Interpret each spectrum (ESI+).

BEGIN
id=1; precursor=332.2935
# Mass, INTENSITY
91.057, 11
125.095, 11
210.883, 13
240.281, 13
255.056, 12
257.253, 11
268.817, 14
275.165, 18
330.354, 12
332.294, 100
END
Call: Best ion formula, uncertain: C20H39NNaO+. Another ion of the same compound would help confirm this. tR 667 s.

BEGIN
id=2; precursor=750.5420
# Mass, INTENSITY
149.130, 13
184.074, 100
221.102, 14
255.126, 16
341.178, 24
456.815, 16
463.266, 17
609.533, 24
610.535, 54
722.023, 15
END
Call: Best ion formula, uncertain: C43H77NO7P+. tR 692 s.

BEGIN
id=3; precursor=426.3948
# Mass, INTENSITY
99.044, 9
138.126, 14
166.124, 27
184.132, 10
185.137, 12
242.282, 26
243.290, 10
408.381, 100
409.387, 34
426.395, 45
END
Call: Best ion formula, uncertain: C26H52NO3+. tR 673 s.

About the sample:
Sample origin: Mus musculus
Acquired on: maXis 4G
Preparation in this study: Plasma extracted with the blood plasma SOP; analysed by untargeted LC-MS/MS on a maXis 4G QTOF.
Group: germ-free mouse
Title: Nobel twin study blood plasma
